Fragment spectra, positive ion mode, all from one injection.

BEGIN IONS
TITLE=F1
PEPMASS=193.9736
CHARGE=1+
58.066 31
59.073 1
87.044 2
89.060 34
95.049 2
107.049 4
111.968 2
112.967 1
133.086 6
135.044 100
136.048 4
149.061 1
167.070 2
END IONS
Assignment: Unknown. Observed at 282 s.

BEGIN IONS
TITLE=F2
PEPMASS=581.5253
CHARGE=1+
89.060 7
101.141 5
128.072 6
147.817 7
157.815 6
279.280 12 C18H35N2+
280.262 48 C18H34NO+
281.295 27 C18H37N2+
282.279 100 C18H36NO+
299.307 7 C18H39N2O+
351.314 7
420.834 6
507.017 6
END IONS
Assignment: Tentative composition C35H69N2O4+. This scan alone may not settle the call. Confidence 0.70. Observed at 392 s.

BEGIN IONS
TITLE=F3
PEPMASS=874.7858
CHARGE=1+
55.055 34 C4H7+
56.072 5
57.070 44 C4H9+
59.046 5
67.055 76 C5H7+
69.070 51 C5H9+
71.086 29 C5H11+
79.054 11 C6H7+
81.070 97 C6H9+
83.086 41 C6H11+
85.101 26 C6H13+
91.054 8 C7H7+
93.070 31 C7H9+
95.085 100 C7H11+
97.101 35 C7H13+
107.086 27 C8H11+
109.101 39 C8H13+
111.116 6 C8H15+
121.102 33 C9H13+
123.117 14 C9H15+
135.117 9 C10H15+
137.133 6 C10H17+
161.133 6 C12H17+
265.252 8 C18H33O+
313.273 8 C19H37O3+
348.698 7
575.504 15 C37H67O4+
617.580 7
END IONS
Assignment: Tentative composition C55H104NO6+. Observed at 368 s.

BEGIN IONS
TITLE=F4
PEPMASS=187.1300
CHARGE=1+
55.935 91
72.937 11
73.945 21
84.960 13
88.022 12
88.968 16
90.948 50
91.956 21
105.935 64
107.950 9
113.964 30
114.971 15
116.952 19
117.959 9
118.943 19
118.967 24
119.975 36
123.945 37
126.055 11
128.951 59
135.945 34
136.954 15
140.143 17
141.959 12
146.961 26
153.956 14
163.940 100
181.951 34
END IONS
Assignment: No annotation. Observed at 522 s.

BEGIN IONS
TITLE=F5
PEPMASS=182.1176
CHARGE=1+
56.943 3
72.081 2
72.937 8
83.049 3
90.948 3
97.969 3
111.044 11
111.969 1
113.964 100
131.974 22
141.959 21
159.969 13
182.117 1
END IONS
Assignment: Tentative composition C10H16NO2+. This spectrum alone may not be enough to confirm it. Some main peaks are unassigned, so the spectrum may be mixed. Observed at 526 s.

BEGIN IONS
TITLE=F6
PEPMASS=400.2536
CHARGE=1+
73.029 100 C3H5O2+
89.060 68 C4H9O2+
101.060 8 C5H9O2+
133.086 36 C6H13O3+
147.065 6 C6H11O4+
186.109 7
187.061 6
327.205 7
341.424 7
END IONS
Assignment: Tentative composition C17H38NO9+. Confidence 0.62. Observed at 569 s.
Candidates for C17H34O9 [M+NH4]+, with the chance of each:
  CCOC(=O)CCOCCOCCOCCOCCOCCOCCO 27%
  not listed 73%

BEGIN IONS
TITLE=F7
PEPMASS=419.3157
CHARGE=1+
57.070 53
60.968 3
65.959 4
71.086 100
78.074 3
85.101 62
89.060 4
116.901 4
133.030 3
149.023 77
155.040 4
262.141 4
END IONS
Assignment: Ranked ion formulas (unconfirmed): C26H43O4+ (score 0.82, explains 73%). The first would be C26H42O4 as [M+H]+. If C26H43O4+: fragments: 149.023 C8H5O3+, 85.101 C6H13+, 71.086 C5H11+, 57.070 C4H9+. Observed at 374 s.

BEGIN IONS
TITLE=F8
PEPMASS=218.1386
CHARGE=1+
66.058 3
87.044 33 C4H7O2+
87.864 3
93.099 4
95.050 4
128.952 4
149.012 6
154.942 5
157.157 4
176.972 5
194.943 26
200.128 100 C10H18NO3+ loss of H2O
201.131 6
212.041 4
218.139 6 precursor
END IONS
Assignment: Tentative composition C10H20NO4+. This spectrum alone may not be enough to confirm it. Confidence 0.60. Observed at 564 s.

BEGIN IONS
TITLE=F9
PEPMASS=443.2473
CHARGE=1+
72.065 5
73.029 100 C3H5O2+
87.044 8 C4H7O2+
89.060 86 C4H9O2+
113.929 5
126.018 6
133.086 43 C6H13O3+
158.877 6
202.795 6
239.748 6
440.896 8
END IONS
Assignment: C19H39O11+; most likely C19H38O11 as [M+H]+. No structure assigned. Confidence 0.75. Observed at 102 s.
Candidates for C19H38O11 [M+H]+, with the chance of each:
  O=COCCOCCOCCOCCOCCOCCOCCOCCOCCO (in silico) 17%
  O=C(O)CCOCCOCCOCCOCCOCCOCCOCCOCCO 5%
  not listed 78%

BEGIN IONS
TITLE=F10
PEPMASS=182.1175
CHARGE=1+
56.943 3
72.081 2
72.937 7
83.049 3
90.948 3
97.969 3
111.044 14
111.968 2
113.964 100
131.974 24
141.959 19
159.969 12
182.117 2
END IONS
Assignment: Tentative composition C10H16NO2+. This spectrum alone may not be enough to confirm it. Some main peaks are unassigned, so the spectrum may be mixed. Observed at 553 s.

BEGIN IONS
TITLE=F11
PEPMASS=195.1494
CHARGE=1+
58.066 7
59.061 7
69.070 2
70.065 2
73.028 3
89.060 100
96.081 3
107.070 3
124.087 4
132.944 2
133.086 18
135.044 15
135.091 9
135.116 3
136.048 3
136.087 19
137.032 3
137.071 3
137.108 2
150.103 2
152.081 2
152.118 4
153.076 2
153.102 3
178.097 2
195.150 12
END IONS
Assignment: By mass alone: 136.087 C7H10N3+, 135.091 C8H11N2+, 59.061 C2H7N2+, 58.066 C3H8N+. Observed at 442 s.

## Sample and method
MS platform: Q Exactive
Study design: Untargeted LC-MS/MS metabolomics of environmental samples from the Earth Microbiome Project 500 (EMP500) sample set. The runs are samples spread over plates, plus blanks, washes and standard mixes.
Run type: blank
Method: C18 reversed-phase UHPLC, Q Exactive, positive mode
Title: EMP 500 Metabolomics
